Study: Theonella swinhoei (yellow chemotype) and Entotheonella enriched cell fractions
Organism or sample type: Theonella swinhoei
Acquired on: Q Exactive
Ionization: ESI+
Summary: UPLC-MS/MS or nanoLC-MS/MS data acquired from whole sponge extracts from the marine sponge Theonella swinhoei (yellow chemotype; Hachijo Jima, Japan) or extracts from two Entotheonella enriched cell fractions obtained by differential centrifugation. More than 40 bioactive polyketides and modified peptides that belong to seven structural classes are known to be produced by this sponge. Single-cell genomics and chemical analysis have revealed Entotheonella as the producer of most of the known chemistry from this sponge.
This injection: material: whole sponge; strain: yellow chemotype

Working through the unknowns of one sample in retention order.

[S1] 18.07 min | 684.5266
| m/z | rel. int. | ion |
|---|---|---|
| 283.2630 | 100 | C18H35O2+ |
| 284.2664 | 21 |  |
| 59.0500 | 21 | C3H7O+ |
| 103.0759 | 15 | C5H11O2+ |
| 89.0603 | 3 |  |
Which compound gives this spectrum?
Tentatively CCCCCCCCCCCCCCCC(=O)OCCOCCOCCOCCOCCOCCOCCOCCOCCOC or a related isomer (C35H70O11, [M+NH4]+). (p = 0.65).
Structure candidates for C35H70O11 [M+NH4]+, most likely first: CCCCCCCCCCCCCCCC(=O)OCCOCCOCCOCCOCCOCCOCCOCCOCCOC (0.65); none of these (0.35)

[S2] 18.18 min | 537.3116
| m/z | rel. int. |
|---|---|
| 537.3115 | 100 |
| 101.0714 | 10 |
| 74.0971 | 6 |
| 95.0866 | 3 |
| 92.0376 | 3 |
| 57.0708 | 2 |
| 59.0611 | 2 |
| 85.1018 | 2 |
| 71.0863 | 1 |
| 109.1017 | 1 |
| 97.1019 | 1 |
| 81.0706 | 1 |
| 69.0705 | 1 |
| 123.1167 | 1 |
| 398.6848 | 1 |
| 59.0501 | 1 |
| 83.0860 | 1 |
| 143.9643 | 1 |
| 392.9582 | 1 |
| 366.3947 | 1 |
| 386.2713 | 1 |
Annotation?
Tentative composition C31H47NaO4P+. Another ion of the same compound would help confirm this.

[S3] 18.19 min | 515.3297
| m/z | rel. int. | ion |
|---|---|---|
| 347.1405 | 100 | C19H24O4P+ |
| 403.2031 | 85 | C23H32O4P+ |
| 291.0779 | 45 | C15H16O4P+ |
| 404.2066 | 22 |  |
| 348.1442 | 22 |  |
| 57.0708 | 12 | C4H9+ |
| 292.0814 | 8 |  |
| 197.0360 | 7 | C9H10O3P+ |
| 513.3749 | 4 |  |
| 215.0468 | 3 |  |
| 349.1478 | 3 |  |
| 124.0871 | 3 |  |
| 405.2090 | 3 |  |
| 459.2661 | 2 |  |
Annotation?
Likely formula C31H47O4P ([M+H]+, ion C31H48O4P+). (p = 0.88).
Structure candidates for C31H47O4P [M+H]+, most likely first: CC(=O)CP(=O)(Oc1ccc(C(C)(C)C)cc1C(C)(C)C)Oc1ccc(C(C)(C)C)cc1C(C)(C)C (in silico) (0.06); CC(C)(C)c1cc2c(c(C(C)(C)C)c1)OP(=O)(O)Oc1c(cc(C(C)(C)C)cc1C(C)(C)C)CCC2 (0.06); none of these (0.88)

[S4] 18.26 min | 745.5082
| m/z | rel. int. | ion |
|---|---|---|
| 745.5067 | 100 | C38H74NaO12+ precursor |
| 171.1382 | 3 | C10H19O2+ |
| 227.2006 | 3 | C14H27O2+ |
| 228.2041 | 2 |  |
| 545.3300 | 2 | C26H50NaO10+ |
| 601.3923 | 2 | C30H58NaO10+ |
| 172.1416 | 2 |  |
| 59.0500 | 1 | C3H7O+ |
| 229.2072 | 1 |  |
| 173.1437 | 1 |  |
| 602.3967 | 1 |  |
| 546.3337 | 1 |  |
Identity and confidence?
Tentatively CCCCCCCCCCCC(=O)OCCOCCOCCOCCOCCOCCOCCOCCOCCOC(=O)CCCCCCC or a related isomer (C38H74O12, [M+Na]+). Another ion of the same compound would help confirm this. (p = 0.69)

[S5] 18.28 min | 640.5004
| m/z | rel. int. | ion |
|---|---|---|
| 283.2630 | 100 | C18H35O2+ |
| 284.2664 | 20 |  |
| 59.0500 | 16 | C3H7O+ |
| 103.0758 | 13 | C5H11O2+ |
| 124.0872 | 7 |  |
| 199.1697 | 4 |  |
| 303.1414 | 3 |  |
| 88.0221 | 2 |  |
| 89.0602 | 2 |  |
Best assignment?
Tentatively CCCCCCCCCCCCCCCC(=O)OCCOCCOCCOCCOCCOCCOCCOCCOC or a related isomer (C33H66O10, [M+NH4]+). (p = 0.63).
Structure candidates for C33H66O10 [M+NH4]+, most likely first: CCCCCCCCCCCCCCCC(=O)OCCOCCOCCOCCOCCOCCOCCOCCOC (0.63); none of these (0.37)

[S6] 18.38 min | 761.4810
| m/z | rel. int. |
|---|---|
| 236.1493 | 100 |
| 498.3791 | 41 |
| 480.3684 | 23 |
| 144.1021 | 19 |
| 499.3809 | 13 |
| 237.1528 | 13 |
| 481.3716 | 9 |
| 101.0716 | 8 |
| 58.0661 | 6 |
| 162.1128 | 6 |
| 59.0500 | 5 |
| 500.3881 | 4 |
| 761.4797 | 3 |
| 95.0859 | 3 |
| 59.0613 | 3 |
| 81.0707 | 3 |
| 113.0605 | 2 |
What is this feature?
Tentative composition C38H74KO12+. Another ion of the same compound would help confirm this. Some main peaks are unassigned, so the spectrum may be mixed.

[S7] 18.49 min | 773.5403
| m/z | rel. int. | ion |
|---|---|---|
| 773.5375 | 100 | C40H78NaO12+ precursor |
| 301.1411 | 13 |  |
| 59.0500 | 11 | C3H7O+ |
| 88.0765 | 10 |  |
| 100.0762 | 6 |  |
| 189.0155 | 5 |  |
| 57.0708 | 4 | C4H9+ |
| 171.0055 | 3 |  |
| 81.0706 | 3 | C6H9+ |
| 256.2359 | 3 |  |
| 171.1380 | 3 | C10H19O2+ |
| 95.0860 | 3 | C7H11+ |
| 87.0446 | 2 | C4H7O2+ |
| 89.0601 | 2 | C4H9O2+ |
| 71.0863 | 2 | C5H11+ |
| 545.3344 | 1 |  |
| 109.1017 | 1 | C8H13+ |
| 69.0706 | 1 | C5H9+ |
| 83.0862 | 1 | C6H11+ |
| 149.0234 | 1 | C8H5O3+ |
| 85.1020 | 1 | C6H13+ |
| 255.2313 | 1 |  |
What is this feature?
Tentatively CCCCCCCCCCCC(=O)OCCOCCOCCOCCOCCOCCOCCOCCOCCOC(=O)CCCCCCCCC or a related isomer (C40H78O12, [M+Na]+). Class: Glycerolipids. Another ion of the same compound would help confirm this. (p = 0.52)

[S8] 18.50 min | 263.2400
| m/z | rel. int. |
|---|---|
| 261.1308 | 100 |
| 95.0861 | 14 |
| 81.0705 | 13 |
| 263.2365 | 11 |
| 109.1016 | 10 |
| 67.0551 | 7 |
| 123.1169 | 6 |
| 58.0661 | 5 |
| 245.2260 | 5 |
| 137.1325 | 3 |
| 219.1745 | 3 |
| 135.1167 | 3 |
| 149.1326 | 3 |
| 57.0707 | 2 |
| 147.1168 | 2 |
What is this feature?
Formula: undetermined. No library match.

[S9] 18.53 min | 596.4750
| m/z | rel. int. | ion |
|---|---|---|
| 283.2632 | 100 | C18H35O2+ |
| 284.2665 | 21 |  |
| 59.0500 | 12 | C3H7O+ |
| 103.0759 | 11 | C5H11O2+ |
| 89.0606 | 2 |  |
Best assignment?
Tentatively CCCCCCCCCCCCCCCC(=O)OCCOCCOCCOCCOCCOCCOCCOC or a related isomer (C31H62O9, [M+NH4]+). (p = 0.57).
Structure candidates for C31H62O9 [M+NH4]+, most likely first: CCCCCCCCCCCCCCCC(=O)OCCOCCOCCOCCOCCOCCOCCOC (0.57); none of these (0.43)

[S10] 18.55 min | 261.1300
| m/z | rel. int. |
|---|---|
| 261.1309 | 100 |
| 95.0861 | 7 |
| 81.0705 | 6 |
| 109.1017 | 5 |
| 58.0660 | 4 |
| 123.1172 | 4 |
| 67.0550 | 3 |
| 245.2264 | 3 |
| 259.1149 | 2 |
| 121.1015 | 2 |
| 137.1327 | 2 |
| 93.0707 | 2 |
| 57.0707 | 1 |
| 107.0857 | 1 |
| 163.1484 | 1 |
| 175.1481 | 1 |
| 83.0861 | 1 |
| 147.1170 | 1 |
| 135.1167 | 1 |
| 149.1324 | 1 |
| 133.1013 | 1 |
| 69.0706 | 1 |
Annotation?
Fragments with one fitting formula: 163.1484 C12H19+, 149.1324 C11H17+, 147.1170 C11H15+, 137.1327 C10H17+, 135.1167 C10H15+, 133.1013 C10H13+, 123.1172 C9H15+, 121.1015 C9H13+, 109.1017 C8H13+, 107.0857 C8H11+, 95.0861 C7H11+, 93.0707 C7H9+, 83.0861 C6H11+, 81.0705 C6H9+, 69.0706 C5H9+, 67.0550 C5H7+, 58.0660 C3H8N+, 57.0707 C4H9+. Formula: undetermined. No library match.

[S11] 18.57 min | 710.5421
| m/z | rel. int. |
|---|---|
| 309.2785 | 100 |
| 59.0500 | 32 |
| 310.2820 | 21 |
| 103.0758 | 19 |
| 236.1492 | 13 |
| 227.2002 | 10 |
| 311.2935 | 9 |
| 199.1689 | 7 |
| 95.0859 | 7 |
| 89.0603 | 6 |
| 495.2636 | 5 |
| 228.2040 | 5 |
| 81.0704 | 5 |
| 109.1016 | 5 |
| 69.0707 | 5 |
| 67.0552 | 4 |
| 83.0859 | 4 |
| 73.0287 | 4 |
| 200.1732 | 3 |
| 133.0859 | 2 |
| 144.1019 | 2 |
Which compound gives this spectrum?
Fragments with one fitting formula: 103.0758 C5H11O2+, 95.0859 C7H11+, 89.0603 C4H9O2+, 59.0500 C3H7O+. Formula: undetermined. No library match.

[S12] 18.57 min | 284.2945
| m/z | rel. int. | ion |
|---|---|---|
| 284.2947 | 100 | C18H38NO+ precursor |
| 242.2478 | 12 | C15H32NO+ (loss of C3H6) |
| 89.0604 | 6 |  |
| 282.2216 | 2 |  |
| 243.2513 | 2 |  |
| 133.0857 | 2 |  |
| 102.0920 | 1 | C5H12NO+ |
| 69.0708 | 1 | C5H9+ |
| 57.0708 | 1 | C4H9+ |
| 116.1077 | 1 | C6H14NO+ |
| 71.0862 | 1 | C5H11+ |
| 74.0972 | 1 | C4H12N+ |
| 83.0862 | 1 | C6H11+ |
| 95.0859 | 1 | C7H11+ |
| 88.0763 | 1 | C4H10NO+ |
| 109.1014 | 1 | C8H13+ |
| 72.0449 | 1 | C3H6NO+ |
| 97.1018 | 1 | C7H13+ |
| 130.1231 | 1 | C7H16NO+ |
What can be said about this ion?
Tentative composition C18H38NO+. (p = 0.85).
Structure candidates for C18H37NO [M+H]+, most likely first: N-propan-2-ylpentadecanamide, CCCCCCCCCCCCCCC(=O)NC(C)C (0.14); N-propylpentadecanamide, CCCCCCCCCCCCCCC(=O)NCCC (0.06); none of these (0.80)

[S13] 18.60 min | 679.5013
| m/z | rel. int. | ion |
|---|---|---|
| 171.1380 | 100 | C10H19O2+ |
| 227.2006 | 96 | C14H27O2+ |
| 228.2040 | 15 |  |
| 172.1414 | 11 |  |
| 57.0707 | 7 | C4H9+ |
| 495.2662 | 3 |  |
| 95.0861 | 2 |  |
| 109.1017 | 2 |  |
Which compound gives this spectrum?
Likely CCCCCCCCCCCC(=O)OCCOCCOCCOCCOCCOCCOCCOCCOC(=O)CCCCCCC or a close isomer (C36H70O11, [M+H]+). (p = 0.73).
Structure candidates for C36H70O11 [M+H]+, most likely first: CCCCCCCCCCCC(=O)OCCOCCOCCOCCOCCOCCOCCOCCOC(=O)CCCCCCC (0.73); none of these (0.27)

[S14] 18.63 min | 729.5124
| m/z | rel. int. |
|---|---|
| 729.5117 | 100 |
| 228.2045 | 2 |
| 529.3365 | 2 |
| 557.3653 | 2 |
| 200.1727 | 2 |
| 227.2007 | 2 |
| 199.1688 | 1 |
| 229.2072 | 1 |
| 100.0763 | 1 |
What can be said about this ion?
The ion is C38H74NaO11+. Another ion of the same compound would help confirm this.

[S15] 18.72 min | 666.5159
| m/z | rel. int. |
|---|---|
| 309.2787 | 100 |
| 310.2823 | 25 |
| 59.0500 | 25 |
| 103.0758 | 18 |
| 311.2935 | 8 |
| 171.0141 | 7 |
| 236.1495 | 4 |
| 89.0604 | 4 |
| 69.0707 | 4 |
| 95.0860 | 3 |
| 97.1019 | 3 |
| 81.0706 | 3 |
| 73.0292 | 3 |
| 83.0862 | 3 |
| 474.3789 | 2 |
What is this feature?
Tentative formulas, best first: C35H72NO10+ 0.67. If right, neutral C35H68O10, [M+NH4]+. Assuming C35H72NO10+: assigned ions: 309.2787 C20H37O2+, 236.1495 C10H22NO5+, 171.0141 C3H7O8+, 103.0758 C5H11O2+, 59.0500 C3H7O+. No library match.

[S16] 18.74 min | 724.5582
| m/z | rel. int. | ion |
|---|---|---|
| 227.2006 | 100 | C14H27O2+ |
| 199.1694 | 98 | C12H23O2+ |
| 228.2039 | 20 |  |
| 200.1728 | 18 |  |
| 95.0861 | 3 |  |
| 71.0863 | 3 |  |
| 229.2066 | 2 |  |
| 57.0707 | 2 |  |
What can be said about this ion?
Likely CCCCCCCCCCCC(=O)OCCOCCOCCOCCOCCOCCOCCOCCOC(=O)CCCCCCCCC or a close isomer (C38H74O11, [M+NH4]+). Class: Glycerolipids. (p = 0.72).
Structure candidates for C38H74O11 [M+NH4]+, most likely first: CCCCCCCCCCCC(=O)OCCOCCOCCOCCOCCOCCOCCOCCOC(=O)CCCCCCCCC (0.72); none of these (0.28)

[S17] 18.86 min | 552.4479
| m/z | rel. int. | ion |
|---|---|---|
| 283.2631 | 100 | C18H35O2+ |
| 140.0820 | 58 |  |
| 284.2666 | 20 |  |
| 550.4367 | 9 |  |
| 103.0758 | 8 | C5H11O2+ |
| 59.0500 | 8 | C3H7O+ |
| 533.2798 | 5 |  |
| 141.0856 | 5 |  |
| 285.2707 | 3 |  |
| 57.0708 | 3 |  |
| 71.0864 | 2 |  |
| 89.0604 | 2 |  |
Best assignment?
Tentative composition C29H62NO8+. (p = 0.61)

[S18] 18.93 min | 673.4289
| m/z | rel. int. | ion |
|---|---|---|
| 83.0862 | 100 | C6H11+ |
| 97.1018 | 96 | C7H13+ |
| 95.0861 | 88 | C7H11+ |
| 69.0707 | 82 | C5H9+ |
| 81.0705 | 73 | C6H9+ |
| 111.1174 | 65 | C8H15+ |
| 109.1014 | 62 | C8H13+ |
| 135.1169 | 59 | C10H15+ |
| 57.0708 | 54 | C4H9+ |
| 121.1015 | 47 | C9H13+ |
| 149.1327 | 41 | C11H17+ |
| 71.0863 | 41 | C5H11+ |
| 123.1170 | 41 | C9H15+ |
| 114.0914 | 35 |  |
| 673.4240 | 34 | C34H66KO10+ precursor |
| 100.0760 | 32 |  |
| 303.3043 | 31 |  |
| 125.0961 | 27 | C8H13O+ |
| 163.1479 | 27 | C12H19+ |
| 338.3414 | 26 |  |
| 107.0860 | 25 | C8H11+ |
| 111.0807 | 25 | C7H11O+ |
What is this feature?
Likely formula C34H66O10 ([M+K]+, ion C34H66KO10+). Class: Fatty Acyls. Another ion of the same compound would help confirm this. (p = 0.83)

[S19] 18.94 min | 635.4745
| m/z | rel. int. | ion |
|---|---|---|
| 227.2005 | 100 | C14H27O2+ |
| 171.1380 | 95 | C10H19O2+ |
| 228.2040 | 15 |  |
| 172.1413 | 12 |  |
| 57.0707 | 6 | C4H9+ |
Best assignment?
Tentatively CCCCCCCCCCCC(=O)OCCOCCOCCOCCOCCOCCOCCOC(=O)CCCCCCC or a related isomer (C34H66O10, [M+H]+). (p = 0.69).
Structure candidates for C34H66O10 [M+H]+, most likely first: CCCCCCCCCCCC(=O)OCCOCCOCCOCCOCCOCCOCCOC(=O)CCCCCCC (0.69); none of these (0.31)

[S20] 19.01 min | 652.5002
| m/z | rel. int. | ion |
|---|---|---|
| 171.1380 | 100 | C10H19O2+ |
| 227.2005 | 100 | C14H27O2+ |
| 228.2037 | 17 |  |
| 172.1412 | 12 |  |
| 57.0707 | 4 | C4H9+ |
Best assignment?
Tentatively CCCCCCCCCCCC(=O)OCCOCCOCCOCCOCCOCCOCCOC(=O)CCCCCCC or a related isomer (C34H66O10, [M+NH4]+). Class: Fatty Acyls. (p = 0.51).
Structure candidates for C34H66O10 [M+NH4]+, most likely first: CCCCCCCCCCCC(=O)OCCOCCOCCOCCOCCOCCOCCOC(=O)CCCCCCC (0.51); CCCCCCCCCCCC(=O)OCCOCCOCCOCCOCCOCCOCCOC(=O)C(CC)CCCC (0.21); none of these (0.28)

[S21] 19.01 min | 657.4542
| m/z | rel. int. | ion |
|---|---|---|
| 657.4545 | 100 | C34H66NaO10+ precursor |
| 457.2769 | 2 | C22H42NaO8+ |
| 513.3401 | 2 | C26H50NaO8+ |
| 514.3440 | 1 |  |
| 458.2801 | 1 |  |
Identity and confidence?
Likely formula C34H66O10 ([M+Na]+, ion C34H66NaO10+). Class: Fatty Acyls. Another ion of the same compound would help confirm this. (p = 0.90)

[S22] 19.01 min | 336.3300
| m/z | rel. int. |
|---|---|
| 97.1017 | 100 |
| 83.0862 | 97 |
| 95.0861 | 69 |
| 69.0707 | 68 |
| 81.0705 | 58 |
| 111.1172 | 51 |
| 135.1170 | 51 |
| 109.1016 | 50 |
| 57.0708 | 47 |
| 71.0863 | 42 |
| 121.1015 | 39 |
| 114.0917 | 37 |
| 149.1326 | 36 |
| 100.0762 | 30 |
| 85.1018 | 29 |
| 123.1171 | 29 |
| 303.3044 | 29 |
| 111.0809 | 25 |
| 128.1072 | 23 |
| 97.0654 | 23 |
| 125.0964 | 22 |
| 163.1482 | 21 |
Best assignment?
Fragments with one fitting formula: 135.1170 C10H15+, 128.1072 C7H14NO+, 125.0964 C8H13O+, 123.1171 C9H15+, 121.1015 C9H13+, 114.0917 C6H12NO+, 111.1172 C8H15+, 111.0809 C7H11O+, 109.1016 C8H13+, 100.0762 C5H10NO+, 97.1017 C7H13+, 97.0654 C6H9O+, 95.0861 C7H11+, 85.1018 C6H13+, 83.0862 C6H11+, 81.0705 C6H9+, 71.0863 C5H11+, 69.0707 C5H9+, 57.0708 C4H9+. Formula: undetermined. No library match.
